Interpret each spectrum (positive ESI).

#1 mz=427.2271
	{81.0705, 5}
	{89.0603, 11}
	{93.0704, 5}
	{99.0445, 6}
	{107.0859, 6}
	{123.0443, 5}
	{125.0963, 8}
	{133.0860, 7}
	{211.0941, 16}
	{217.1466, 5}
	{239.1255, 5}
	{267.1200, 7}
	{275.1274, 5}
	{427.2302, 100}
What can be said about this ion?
Fragments with one fitting formula: 125.0963 C8H13O+, 123.0443 C7H7O2+, 107.0859 C8H11+, 99.0445 C5H7O2+, 93.0704 C7H9+, 89.0603 C4H9O2+, 81.0705 C6H9+. Often a marker: 89.0603 (polyethylene glycol unit); isomers are possible. No confident formula. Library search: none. tR 229 s.

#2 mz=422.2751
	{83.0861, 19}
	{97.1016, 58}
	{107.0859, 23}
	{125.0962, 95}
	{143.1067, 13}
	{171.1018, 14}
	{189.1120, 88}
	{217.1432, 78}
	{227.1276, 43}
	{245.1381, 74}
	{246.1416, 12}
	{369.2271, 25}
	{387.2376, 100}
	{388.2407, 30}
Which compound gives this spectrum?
Tentative composition C20H40NO8+. tR 230 s.
Annotated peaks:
387.2376 C20H35O7+
369.2271 C20H33O6+
245.1381 C12H21O5+
227.1276 C12H19O4+
217.1432 C11H21O4+
189.1120 C9H17O4+
171.1018 C9H15O3+
143.1067 C8H15O2+
125.0962 C8H13O+
107.0859 C8H11+
97.1016 C7H13+
83.0861 C6H11+

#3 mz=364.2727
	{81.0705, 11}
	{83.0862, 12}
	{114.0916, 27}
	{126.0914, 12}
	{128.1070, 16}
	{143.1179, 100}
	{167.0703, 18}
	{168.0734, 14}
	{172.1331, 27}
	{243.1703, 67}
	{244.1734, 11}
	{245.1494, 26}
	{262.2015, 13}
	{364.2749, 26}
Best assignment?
Fragments with one fitting formula: 143.1179 C7H15N2O+, 128.1070 C7H14NO+, 126.0914 C7H12NO+, 114.0916 C6H12NO+, 83.0862 C6H11+, 81.0705 C6H9+. No confident formula. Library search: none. tR 231 s.

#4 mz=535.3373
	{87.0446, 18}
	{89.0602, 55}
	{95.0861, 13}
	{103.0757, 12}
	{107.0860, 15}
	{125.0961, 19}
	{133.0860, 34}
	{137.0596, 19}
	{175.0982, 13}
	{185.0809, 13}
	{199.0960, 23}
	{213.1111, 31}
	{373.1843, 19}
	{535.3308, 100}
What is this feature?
Fragments with one fitting formula: 125.0961 C8H13O+, 107.0860 C8H11+, 103.0757 C5H11O2+, 95.0861 C7H11+, 89.0602 C4H9O2+, 87.0446 C4H7O2+. Often a marker: 89.0602 (polyethylene glycol unit); isomers are possible. No confident formula. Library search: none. tR 232 s.

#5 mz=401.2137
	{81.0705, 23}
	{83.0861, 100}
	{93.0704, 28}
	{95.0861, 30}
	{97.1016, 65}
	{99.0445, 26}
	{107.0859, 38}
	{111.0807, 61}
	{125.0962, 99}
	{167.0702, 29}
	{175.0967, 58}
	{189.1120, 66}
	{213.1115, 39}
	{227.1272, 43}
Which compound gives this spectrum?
Fragments with one fitting formula: 125.0962 C8H13O+, 111.0807 C7H11O+, 107.0859 C8H11+, 99.0445 C5H7O2+, 97.1016 C7H13+, 95.0861 C7H11+, 93.0704 C7H9+, 83.0861 C6H11+, 81.0705 C6H9+. No confident formula. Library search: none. tR 232 s.

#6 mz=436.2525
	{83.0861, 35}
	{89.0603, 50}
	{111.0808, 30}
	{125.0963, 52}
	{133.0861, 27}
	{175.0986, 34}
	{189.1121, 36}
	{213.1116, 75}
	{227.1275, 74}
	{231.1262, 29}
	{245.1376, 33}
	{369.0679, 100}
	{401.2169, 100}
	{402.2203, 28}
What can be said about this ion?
Tentative composition C20H38NO9+. tR 232 s.
Annotated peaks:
401.2169 C20H33O8+
231.1262 C14H17NO2+•
227.1275 C12H19O4+
213.1116 C11H17O4+
189.1121 C9H17O4+
175.0986 C11H13NO+•
125.0963 C8H13O+
111.0808 C7H11O+
89.0603 C4H9O2+
83.0861 C6H11+

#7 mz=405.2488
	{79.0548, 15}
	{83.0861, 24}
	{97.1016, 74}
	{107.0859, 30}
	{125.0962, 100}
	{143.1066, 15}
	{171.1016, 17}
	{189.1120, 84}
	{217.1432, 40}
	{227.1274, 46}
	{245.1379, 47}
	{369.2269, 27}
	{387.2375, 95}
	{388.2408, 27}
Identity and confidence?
Tentative composition C20H37O8+. tR 234 s.
Annotated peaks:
387.2375 C20H35O7+
369.2269 C20H33O6+
245.1379 C12H21O5+
227.1274 C12H19O4+
217.1432 C11H21O4+
189.1120 C9H17O4+
171.1016 C9H15O3+
143.1066 C8H15O2+
125.0962 C8H13O+
107.0859 C8H11+
97.1016 C7H13+
83.0861 C6H11+
79.0548 C6H7+

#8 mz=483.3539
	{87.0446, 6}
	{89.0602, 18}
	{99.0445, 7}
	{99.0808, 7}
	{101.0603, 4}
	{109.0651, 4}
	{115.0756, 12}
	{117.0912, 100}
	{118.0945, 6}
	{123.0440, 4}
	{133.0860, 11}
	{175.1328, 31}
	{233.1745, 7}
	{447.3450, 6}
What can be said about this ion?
Tentatively PPG (8), CC(O)COC(C)COC(C)COC(C)COC(C)COC(C)COC(C)COC(C)CO (C24H50O9, [M+H]+). Likely class: Organooxygen compounds. This scan alone may not settle the call. tR 234 s.
Annotated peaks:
233.1745 C12H25O4+
175.1328 C9H19O3+
123.0440 C7H7O2+
117.0912 C6H13O2+
115.0756 C6H11O2+
99.0808 C6H11O+
99.0445 C5H7O2+
89.0602 C4H9O2+
87.0446 C4H7O2+
Structure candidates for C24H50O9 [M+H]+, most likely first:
PPG (8), CC(O)COC(C)COC(C)COC(C)COC(C)COC(C)COC(C)COC(C)CO, p=54%
not listed, p=46%

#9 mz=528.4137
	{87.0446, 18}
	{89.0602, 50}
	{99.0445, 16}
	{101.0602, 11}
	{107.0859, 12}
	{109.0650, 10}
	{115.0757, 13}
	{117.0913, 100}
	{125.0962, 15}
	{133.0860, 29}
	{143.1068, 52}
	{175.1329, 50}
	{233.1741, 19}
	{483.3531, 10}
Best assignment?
Fragments with one fitting formula: 143.1068 C8H15O2+, 125.0962 C8H13O+, 117.0913 C6H13O2+, 115.0757 C6H11O2+, 109.0650 C7H9O+, 107.0859 C8H11+, 101.0602 C5H9O2+, 99.0445 C5H7O2+, 89.0602 C4H9O2+, 87.0446 C4H7O2+. Often a marker: 89.0602 (polyethylene glycol unit); isomers are possible. No confident formula. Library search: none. tR 234 s.

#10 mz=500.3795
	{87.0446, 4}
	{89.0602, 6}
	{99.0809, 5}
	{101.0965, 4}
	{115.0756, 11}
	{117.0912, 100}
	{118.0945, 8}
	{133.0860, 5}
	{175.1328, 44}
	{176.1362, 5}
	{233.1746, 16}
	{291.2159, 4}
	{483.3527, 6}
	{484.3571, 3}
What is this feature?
[M+NH4]+ of C24H50O9, probably PPG (8), CC(O)COC(C)COC(C)COC(C)COC(C)COC(C)COC(C)COC(C)CO. Likely class: Organooxygen compounds. tR 235 s.
Annotated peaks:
483.3527 C24H51O9+
233.1746 C12H25O4+
175.1328 C9H19O3+
117.0912 C6H13O2+
115.0756 C6H11O2+
99.0809 C6H11O+
89.0602 C4H9O2+ from *COC(C)CO
Structure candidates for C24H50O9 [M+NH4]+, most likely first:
PPG (8), CC(O)COC(C)COC(C)COC(C)COC(C)COC(C)COC(C)COC(C)CO, p=76%
OCCCOCCCOCCCOCCCOCCCOCCCOCCCOCCCO, p=5%
CC(O)COC(C)COC(C)COC(C)COCC(C)OCC(C)OCC(C)OCC(C)O, p=4%
not listed, p=15%

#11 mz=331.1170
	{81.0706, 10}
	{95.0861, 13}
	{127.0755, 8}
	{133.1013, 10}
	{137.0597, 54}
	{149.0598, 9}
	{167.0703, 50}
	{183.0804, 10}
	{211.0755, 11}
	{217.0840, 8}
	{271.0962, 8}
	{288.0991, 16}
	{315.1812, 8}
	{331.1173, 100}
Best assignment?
Ion C18H19O6+, likely [M+H]+ of C18H18O6; structure open. tR 235 s.
Annotated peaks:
331.1173 C18H19O6+ precursor
288.0991 C16H16O5+•
271.0962 C16H15O4+
211.0755 C14H11O2+
183.0804 C13H11O+
167.0703 C9H11O3+
149.0598 C9H9O2+
137.0597 C8H9O2+
127.0755 C7H11O2+
95.0861 C7H11+
81.0706 C6H9+

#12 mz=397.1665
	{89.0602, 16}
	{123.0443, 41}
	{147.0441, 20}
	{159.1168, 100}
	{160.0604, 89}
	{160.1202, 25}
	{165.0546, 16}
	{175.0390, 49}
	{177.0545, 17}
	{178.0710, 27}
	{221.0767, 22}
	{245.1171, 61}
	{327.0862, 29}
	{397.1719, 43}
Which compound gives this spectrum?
Fragments with one fitting formula: 159.1168 C12H15+, 123.0443 C7H7O2+, 89.0602 C4H9O2+. Often a marker: 89.0602 (polyethylene glycol unit); isomers are possible. No confident formula. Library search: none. tR 236 s.

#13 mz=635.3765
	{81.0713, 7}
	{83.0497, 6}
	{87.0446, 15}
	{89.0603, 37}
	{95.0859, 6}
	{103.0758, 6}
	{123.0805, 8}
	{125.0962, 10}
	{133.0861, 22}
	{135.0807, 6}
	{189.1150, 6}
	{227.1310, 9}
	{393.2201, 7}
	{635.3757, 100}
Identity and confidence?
Fragments with one fitting formula: 125.0962 C8H13O+, 123.0805 C8H11O+, 103.0758 C5H11O2+, 95.0859 C7H11+, 89.0603 C4H9O2+, 87.0446 C4H7O2+, 83.0497 C5H7O+. Often a marker: 89.0603 (polyethylene glycol unit); isomers are possible. No confident formula. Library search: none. tR 237 s.

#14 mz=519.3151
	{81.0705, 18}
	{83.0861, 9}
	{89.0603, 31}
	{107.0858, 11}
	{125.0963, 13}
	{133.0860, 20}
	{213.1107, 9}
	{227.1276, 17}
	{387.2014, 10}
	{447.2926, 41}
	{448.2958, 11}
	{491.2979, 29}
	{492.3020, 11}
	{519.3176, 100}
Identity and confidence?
Tentative composition C24H48NaO10+. Another ion of the same compound would help confirm this. tR 237 s.
Annotated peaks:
519.3176 C24H48NaO10+ precursor
447.2926 C21H44NaO8+
227.1276 C12H19O4+
213.1107 C9H18NaO4+
125.0963 C8H13O+
107.0858 C8H11+
89.0603 C4H9O2+
83.0861 C6H11+
81.0705 C6H9+

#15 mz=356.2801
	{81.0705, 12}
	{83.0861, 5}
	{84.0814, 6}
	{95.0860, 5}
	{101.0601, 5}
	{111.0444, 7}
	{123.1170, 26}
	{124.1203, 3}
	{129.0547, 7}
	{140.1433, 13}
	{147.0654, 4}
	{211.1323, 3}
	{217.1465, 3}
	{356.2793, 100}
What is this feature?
Tentative composition C20H38NO4+. tR 237 s.
Annotated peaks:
356.2793 C20H38NO4+ precursor
211.1323 C12H19O3+
147.0654 C6H11O4+
140.1433 C9H18N+
129.0547 C6H9O3+
123.1170 C9H15+
111.0444 C6H7O2+
101.0601 C5H9O2+
95.0860 C7H11+
84.0814 C5H10N+
83.0861 C6H11+
81.0705 C6H9+

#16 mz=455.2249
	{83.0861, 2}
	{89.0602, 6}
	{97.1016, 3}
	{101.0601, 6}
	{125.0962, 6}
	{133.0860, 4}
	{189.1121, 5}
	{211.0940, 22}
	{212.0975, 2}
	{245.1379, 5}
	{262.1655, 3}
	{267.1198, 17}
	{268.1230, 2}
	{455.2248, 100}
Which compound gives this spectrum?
Tentative composition C21H36NaO9+. tR 239 s.
Annotated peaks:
455.2248 C21H36NaO9+ precursor
267.1198 C12H20NaO5+
245.1379 C12H21O5+
211.0940 C9H16NaO4+
189.1121 C9H17O4+
125.0962 C8H13O+
101.0601 C5H9O2+
97.1016 C7H13+
89.0602 C4H9O2+
83.0861 C6H11+

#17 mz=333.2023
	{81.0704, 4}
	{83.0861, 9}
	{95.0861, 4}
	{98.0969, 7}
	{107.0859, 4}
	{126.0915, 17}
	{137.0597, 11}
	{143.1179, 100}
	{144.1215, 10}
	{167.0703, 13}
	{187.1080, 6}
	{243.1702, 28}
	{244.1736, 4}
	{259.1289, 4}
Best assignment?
Tentative composition C15H29N2O6+. tR 240 s.
Annotated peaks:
259.1289 C11H19N2O5+
243.1702 C12H23N2O3+
187.1080 C8H15N2O3+
167.0703 C9H11O3+
143.1179 C7H15N2O+
137.0597 C8H9O2+
126.0915 C7H12NO+
98.0969 C6H12N+
95.0861 C7H11+
83.0861 C6H11+
81.0704 C6H9+
Structure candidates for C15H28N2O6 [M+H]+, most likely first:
CC(CCCCO)C1(O)OC(=O)NCCCCCCNC(=O)O1, p=10%
CNC(CCCCNC(=O)C1CC(O)C(C)C(O)C1O)C(=O)O, p=4%
not listed, p=86%

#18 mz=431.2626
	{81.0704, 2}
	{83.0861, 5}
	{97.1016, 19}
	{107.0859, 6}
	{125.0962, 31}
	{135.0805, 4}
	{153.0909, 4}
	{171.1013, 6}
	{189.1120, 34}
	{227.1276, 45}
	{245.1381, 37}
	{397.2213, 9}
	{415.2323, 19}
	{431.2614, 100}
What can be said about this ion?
Fragments with one fitting formula: 125.0962 C8H13O+, 107.0859 C8H11+, 97.1016 C7H13+, 83.0861 C6H11+, 81.0704 C6H9+. Ranked ion formulas (unconfirmed): C22H39O8+ 0.48. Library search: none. tR 241 s.

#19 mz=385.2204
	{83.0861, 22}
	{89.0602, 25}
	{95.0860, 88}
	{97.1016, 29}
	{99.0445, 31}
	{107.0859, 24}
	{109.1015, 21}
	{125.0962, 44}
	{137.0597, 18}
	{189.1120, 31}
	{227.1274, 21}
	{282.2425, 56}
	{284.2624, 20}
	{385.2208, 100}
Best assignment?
Tentative composition C20H33O7+. Another ion of the same compound would help confirm this. tR 241 s.
Annotated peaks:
385.2208 C20H33O7+ precursor
227.1274 C12H19O4+
189.1120 C9H17O4+
137.0597 C8H9O2+
125.0962 C8H13O+
109.1015 C8H13+
107.0859 C8H11+
99.0445 C5H7O2+
97.1016 C7H13+
95.0860 C7H11+
89.0602 C4H9O2+
83.0861 C6H11+

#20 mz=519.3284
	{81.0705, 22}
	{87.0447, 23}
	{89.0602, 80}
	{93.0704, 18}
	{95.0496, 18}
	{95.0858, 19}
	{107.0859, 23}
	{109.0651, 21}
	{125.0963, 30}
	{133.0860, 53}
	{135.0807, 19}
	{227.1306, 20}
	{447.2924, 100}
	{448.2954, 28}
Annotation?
Fragments with one fitting formula: 125.0963 C8H13O+, 109.0651 C7H9O+, 107.0859 C8H11+, 95.0858 C7H11+, 95.0496 C6H7O+, 93.0704 C7H9+, 89.0602 C4H9O2+, 87.0447 C4H7O2+, 81.0705 C6H9+. Often a marker: 89.0602 (polyethylene glycol unit); isomers are possible. No confident formula. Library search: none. tR 241 s.

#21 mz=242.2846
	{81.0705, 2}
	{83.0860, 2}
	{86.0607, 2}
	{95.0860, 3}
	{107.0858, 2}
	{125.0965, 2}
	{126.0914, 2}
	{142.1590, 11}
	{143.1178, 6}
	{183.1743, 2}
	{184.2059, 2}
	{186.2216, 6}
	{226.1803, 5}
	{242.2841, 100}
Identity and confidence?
Tentatively Tetrabutylammonium, CCCC[N+](CCCC)(CCCC)CCCC (C16H36N, [M]+). tR 241 s.

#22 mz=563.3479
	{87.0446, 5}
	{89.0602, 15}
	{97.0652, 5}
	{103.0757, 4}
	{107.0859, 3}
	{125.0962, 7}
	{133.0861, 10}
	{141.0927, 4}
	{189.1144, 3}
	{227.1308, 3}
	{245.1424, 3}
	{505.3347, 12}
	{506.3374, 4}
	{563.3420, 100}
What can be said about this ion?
Fragments with one fitting formula: 125.0962 C8H13O+, 107.0859 C8H11+, 103.0757 C5H11O2+, 97.0652 C6H9O+, 89.0602 C4H9O2+, 87.0446 C4H7O2+. Often a marker: 89.0602 (polyethylene glycol unit); isomers are possible. No confident formula. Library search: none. tR 241 s.

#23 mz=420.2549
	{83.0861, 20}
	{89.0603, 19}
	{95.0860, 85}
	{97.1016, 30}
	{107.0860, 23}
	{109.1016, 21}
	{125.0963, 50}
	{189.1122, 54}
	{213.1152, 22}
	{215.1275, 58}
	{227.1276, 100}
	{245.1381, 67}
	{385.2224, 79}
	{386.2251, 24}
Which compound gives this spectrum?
Fragments with one fitting formula: 125.0963 C8H13O+, 109.1016 C8H13+, 107.0860 C8H11+, 97.1016 C7H13+, 95.0860 C7H11+, 89.0603 C4H9O2+, 83.0861 C6H11+. Often a marker: 89.0603 (polyethylene glycol unit); isomers are possible. No confident formula. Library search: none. tR 242 s.

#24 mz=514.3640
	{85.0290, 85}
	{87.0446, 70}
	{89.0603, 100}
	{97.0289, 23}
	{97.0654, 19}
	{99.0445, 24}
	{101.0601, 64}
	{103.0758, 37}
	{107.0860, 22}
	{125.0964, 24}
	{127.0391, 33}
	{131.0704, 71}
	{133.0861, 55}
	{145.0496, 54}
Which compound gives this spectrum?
Fragments with one fitting formula: 131.0704 C6H11O3+, 127.0391 C6H7O3+, 125.0964 C8H13O+, 107.0860 C8H11+, 103.0758 C5H11O2+, 101.0601 C5H9O2+, 99.0445 C5H7O2+, 97.0654 C6H9O+, 97.0289 C5H5O2+, 89.0603 C4H9O2+, 87.0446 C4H7O2+, 85.0290 C4H5O2+. Often a marker: 89.0603 (polyethylene glycol unit); isomers are possible. No confident formula. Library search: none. tR 242 s.

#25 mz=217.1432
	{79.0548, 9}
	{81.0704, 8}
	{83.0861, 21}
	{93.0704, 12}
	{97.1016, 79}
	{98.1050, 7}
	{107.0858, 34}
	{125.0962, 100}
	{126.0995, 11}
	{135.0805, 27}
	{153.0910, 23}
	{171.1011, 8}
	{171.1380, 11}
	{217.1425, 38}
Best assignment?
Tentatively azelaic acid monoethyl ester, CCOC(=O)CCCCCCCC(=O)O (C11H20O4, [M+H]+). tR 242 s.
Annotated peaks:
217.1425 C11H21O4+ precursor
171.1380 C10H19O2+
171.1011 C9H15O3+
153.0910 C9H13O2+
125.0962 C8H13O+
107.0858 C8H11+
97.1016 C7H13+
93.0704 C7H9+
83.0861 C6H11+
81.0704 C6H9+
79.0548 C6H7+
Structure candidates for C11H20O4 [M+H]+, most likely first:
azelaic acid monoethyl ester, CCOC(=O)CCCCCCCC(=O)O, p=55%
Undecanedioic acid, O=C(O)CCCCCCCCCC(=O)O, p=3%
not listed, p=42%

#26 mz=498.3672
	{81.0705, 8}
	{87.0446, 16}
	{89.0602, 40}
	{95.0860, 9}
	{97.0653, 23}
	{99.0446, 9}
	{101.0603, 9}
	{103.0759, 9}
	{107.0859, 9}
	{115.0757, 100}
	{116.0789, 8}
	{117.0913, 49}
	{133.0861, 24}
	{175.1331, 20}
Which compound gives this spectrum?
Fragments with one fitting formula: 117.0913 C6H13O2+, 115.0757 C6H11O2+, 107.0859 C8H11+, 103.0759 C5H11O2+, 101.0603 C5H9O2+, 99.0446 C5H7O2+, 97.0653 C6H9O+, 95.0860 C7H11+, 89.0602 C4H9O2+, 87.0446 C4H7O2+, 81.0705 C6H9+. Often a marker: 89.0602 (polyethylene glycol unit); isomers are possible. No confident formula. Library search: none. tR 243 s.

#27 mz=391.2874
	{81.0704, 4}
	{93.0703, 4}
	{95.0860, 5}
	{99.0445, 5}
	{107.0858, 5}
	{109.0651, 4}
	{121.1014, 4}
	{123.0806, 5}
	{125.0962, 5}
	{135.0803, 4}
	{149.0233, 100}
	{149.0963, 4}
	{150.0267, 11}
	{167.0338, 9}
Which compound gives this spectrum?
Fragments with one fitting formula: 125.0962 C8H13O+, 99.0445 C5H7O2+, 95.0860 C7H11+. Ranked ion formulas (unconfirmed): C21H43O4S+ 0.36. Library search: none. tR 244 s.

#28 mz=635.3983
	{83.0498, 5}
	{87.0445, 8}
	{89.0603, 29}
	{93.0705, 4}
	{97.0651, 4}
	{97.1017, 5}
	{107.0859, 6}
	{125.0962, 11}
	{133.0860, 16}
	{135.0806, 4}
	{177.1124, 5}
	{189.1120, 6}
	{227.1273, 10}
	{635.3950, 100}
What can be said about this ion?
Fragments with one fitting formula: 125.0962 C8H13O+, 107.0859 C8H11+, 97.1017 C7H13+, 97.0651 C6H9O+, 93.0705 C7H9+, 89.0603 C4H9O2+, 87.0445 C4H7O2+, 83.0498 C5H7O+. Often a marker: 89.0603 (polyethylene glycol unit); isomers are possible. Ranked ion formulas (unconfirmed): C32H59O12+ 0.35. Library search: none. tR 245 s.

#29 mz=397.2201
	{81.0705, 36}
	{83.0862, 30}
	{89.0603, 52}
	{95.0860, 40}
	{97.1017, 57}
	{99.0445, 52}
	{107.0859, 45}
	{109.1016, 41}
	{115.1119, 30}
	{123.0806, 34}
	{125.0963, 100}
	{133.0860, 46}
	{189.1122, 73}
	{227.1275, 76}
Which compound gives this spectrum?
Fragments with one fitting formula: 125.0963 C8H13O+, 123.0806 C8H11O+, 115.1119 C7H15O+, 109.1016 C8H13+, 107.0859 C8H11+, 99.0445 C5H7O2+, 97.1017 C7H13+, 95.0860 C7H11+, 89.0603 C4H9O2+, 83.0862 C6H11+, 81.0705 C6H9+. Often a marker: 89.0603 (polyethylene glycol unit); isomers are possible. Ranked ion formulas (unconfirmed): C19H34NaO7+ 0.14. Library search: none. tR 246 s.

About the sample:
Source given for the study: environmental samples
Mass spectrometer: Q Exactive
Study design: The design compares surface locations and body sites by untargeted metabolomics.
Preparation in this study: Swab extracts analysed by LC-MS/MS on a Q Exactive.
Area: back
Material: car surface swab
Title: MS Human habitat Group 3
Accession: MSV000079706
